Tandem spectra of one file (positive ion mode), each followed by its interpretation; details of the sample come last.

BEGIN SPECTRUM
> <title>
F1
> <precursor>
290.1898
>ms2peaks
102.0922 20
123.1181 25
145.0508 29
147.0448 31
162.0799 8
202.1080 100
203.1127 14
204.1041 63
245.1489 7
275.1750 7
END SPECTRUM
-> Low-mass fragments fit 123.1181 C9H15+, 102.0922 C5H12NO+. Elutes at 184 s.

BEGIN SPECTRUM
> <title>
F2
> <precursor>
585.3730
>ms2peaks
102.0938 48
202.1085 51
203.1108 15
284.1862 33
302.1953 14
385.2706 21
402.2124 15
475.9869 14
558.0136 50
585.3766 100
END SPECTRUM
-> Tentative composition C30H53N2O9+. This scan alone may not settle the call. Elutes at 156 s.

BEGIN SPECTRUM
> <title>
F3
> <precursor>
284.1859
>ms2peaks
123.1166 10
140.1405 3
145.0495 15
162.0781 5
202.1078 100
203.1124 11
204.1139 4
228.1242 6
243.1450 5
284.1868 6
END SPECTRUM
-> Tentative composition C15H26NO4+. This scan alone may not settle the call. Confidence 0.84. Elutes at 174 s.
Peak formulas, by exact mass: 123.1166: C9H15+; 145.0495: C6H9O4+; 202.1078: C9H16NO4+ (loss of C6H10); 228.1242: C11H18NO4+ (loss of C4H8); 284.1868: C15H26NO4+ (precursor)

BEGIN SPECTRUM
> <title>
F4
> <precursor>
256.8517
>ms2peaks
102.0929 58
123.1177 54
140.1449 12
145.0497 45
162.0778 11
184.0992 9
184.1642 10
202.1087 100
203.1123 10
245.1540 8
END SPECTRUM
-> No confident match or formula. Elutes at 178 s.

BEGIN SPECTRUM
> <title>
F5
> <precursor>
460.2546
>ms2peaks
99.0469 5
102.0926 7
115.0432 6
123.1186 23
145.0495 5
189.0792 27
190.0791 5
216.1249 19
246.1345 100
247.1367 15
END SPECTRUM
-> Likely formula C22H37NO9 ([M+H]+, ion C22H38NO9+). Confidence 0.83. Elutes at 177 s.
Peak formulas, by exact mass: 102.0926: C5H12NO+; 145.0495: C6H9O4+; 189.0792: C11H11NO2+•; 216.1249: C10H18NO4+; 246.1345: C11H20NO5+
Candidates for C22H37NO9 [M+H]+, with the chance of each: 20% COC(=O)CCC(=O)OC1CC(C)(C)N(CCOC(=O)CCC(=O)OCCO)C(C)(C)C1 (in silico); 80% something else

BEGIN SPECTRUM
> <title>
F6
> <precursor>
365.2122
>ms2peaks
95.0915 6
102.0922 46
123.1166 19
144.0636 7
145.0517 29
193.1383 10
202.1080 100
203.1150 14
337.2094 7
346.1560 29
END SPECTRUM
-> Low-mass fragments fit 123.1166 C9H15+, 102.0922 C5H12NO+. Elutes at 183 s.

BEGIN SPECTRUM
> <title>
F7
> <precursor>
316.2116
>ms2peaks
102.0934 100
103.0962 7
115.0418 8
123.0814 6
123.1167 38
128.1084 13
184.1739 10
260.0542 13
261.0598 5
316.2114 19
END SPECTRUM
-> Ion formula C16H30NO5+; adduct and structure open. This scan alone may not settle the call. Much of the strong signal is not assigned to this ion. Elutes at 131 s.

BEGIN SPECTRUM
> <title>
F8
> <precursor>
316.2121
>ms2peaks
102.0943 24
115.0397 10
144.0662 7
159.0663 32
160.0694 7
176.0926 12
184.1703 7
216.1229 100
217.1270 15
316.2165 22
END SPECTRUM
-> [M+H]+ of C16H29NO5, probably COC(=O)CCC(=O)OCCN1C(C)(C)CC(O)CC1(C)C. Class: Fatty Acyls. Confidence 0.70. Elutes at 86 s.
Peak formulas, by exact mass: 115.0397: C5H7O3+ (piece *C(=O)CCC(=O)OC); 144.0662: C6H10NO3+; 159.0663: C7H11O4+ (piece *CCOC(=O)CCC(=O)OC); 176.0926: C7H14NO4+; 184.1703: C11H22NO+ (piece *CCN1C(C)(C)CC(O)CC1(C)C); 216.1229: C10H18NO4+; 316.2165: C16H30NO5+ (precursor)
Candidates for C16H29NO5 [M+H]+, with the chance of each: 70% COC(=O)CCC(=O)OCCN1C(C)(C)CC(O)CC1(C)C; 3% C=C(CC(=O)OC)OOCCN1C(C)(C)CC(O)CC1(C)C; 27% something else

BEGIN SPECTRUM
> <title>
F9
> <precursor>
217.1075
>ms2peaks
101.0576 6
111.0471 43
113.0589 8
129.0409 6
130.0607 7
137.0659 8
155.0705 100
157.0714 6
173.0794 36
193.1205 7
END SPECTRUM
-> Tentative composition C10H17O5+. This spectrum alone may not be enough to confirm it. Confidence 0.64. Elutes at 173 s.
Peak formulas, by exact mass: 155.0705: C8H11O3+ (loss of C2H6O2)
Candidates, with the chance of each: 7% bis(2-hydroxyethyl) hexanedioate, O=C(CCCCC(=O)OCCO)OCCO as [M+H-H2O]+; 7% Lactone G (AA-DEG), O=C1CCCCC(=O)OCCOCCO1 as [M+H]+; 5% 6-[2-(2-hydroxyethoxy)ethoxy]-6-oxohexanoic acid, O=C(O)CCCCC(=O)OCCOCCO as [M+H-H2O]+; 81% something else

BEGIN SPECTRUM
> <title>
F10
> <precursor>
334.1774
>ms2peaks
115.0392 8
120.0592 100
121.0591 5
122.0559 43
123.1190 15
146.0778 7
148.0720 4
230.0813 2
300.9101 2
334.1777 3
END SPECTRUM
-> Tentative composition C16H29ClNO4+. This scan alone may not settle the call. Much of the strong signal is not assigned to this ion. Elutes at 176 s.

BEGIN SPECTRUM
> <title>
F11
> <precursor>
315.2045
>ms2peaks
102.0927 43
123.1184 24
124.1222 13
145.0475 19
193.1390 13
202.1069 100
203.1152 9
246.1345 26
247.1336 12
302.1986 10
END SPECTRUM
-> Low-mass fragments fit 102.0927 C5H12NO+. Elutes at 162 s.

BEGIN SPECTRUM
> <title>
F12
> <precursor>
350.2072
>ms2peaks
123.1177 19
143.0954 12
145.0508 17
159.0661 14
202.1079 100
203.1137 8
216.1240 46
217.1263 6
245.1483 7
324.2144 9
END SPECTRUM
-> Low-mass fragments fit 123.1177 C9H15+. Tentative formulas, best first: C18H28N3O4+ 0.36. Elutes at 184 s.

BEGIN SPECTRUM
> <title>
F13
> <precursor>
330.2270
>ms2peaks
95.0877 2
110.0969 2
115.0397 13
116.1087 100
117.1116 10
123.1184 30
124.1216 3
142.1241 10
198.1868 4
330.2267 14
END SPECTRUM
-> Ion formula C17H32NO5+; adduct and structure open. This scan alone may not settle the call. Much of the strong signal is not assigned to this ion. Elutes at 167 s.

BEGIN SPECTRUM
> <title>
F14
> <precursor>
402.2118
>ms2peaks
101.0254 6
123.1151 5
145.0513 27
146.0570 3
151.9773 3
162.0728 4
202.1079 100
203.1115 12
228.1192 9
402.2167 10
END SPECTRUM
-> Likely formula C20H27N5O4 ([M+H]+, ion C20H28N5O4+). This scan alone may not settle the call. Confidence 0.73. Elutes at 136 s.
Peak formulas, by exact mass: 145.0513: C7H5N4+; 202.1079: C9H16NO4+; 402.2167: C20H28N5O4+ (precursor)

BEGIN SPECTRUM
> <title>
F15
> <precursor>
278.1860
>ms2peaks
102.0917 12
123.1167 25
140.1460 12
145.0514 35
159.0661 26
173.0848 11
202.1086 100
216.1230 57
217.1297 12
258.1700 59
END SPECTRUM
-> Low-mass fragments fit 123.1167 C9H15+. Elutes at 176 s.

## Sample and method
Organism listed for the study: Trachymyrmex septentrionalis
Mass spectrometer: maXis
Study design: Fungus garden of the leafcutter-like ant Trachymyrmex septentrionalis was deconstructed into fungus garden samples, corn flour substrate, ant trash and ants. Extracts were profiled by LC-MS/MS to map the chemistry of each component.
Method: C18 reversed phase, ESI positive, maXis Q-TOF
Extract: dichloromethane:methanol 2:1
Material: corn flour
Data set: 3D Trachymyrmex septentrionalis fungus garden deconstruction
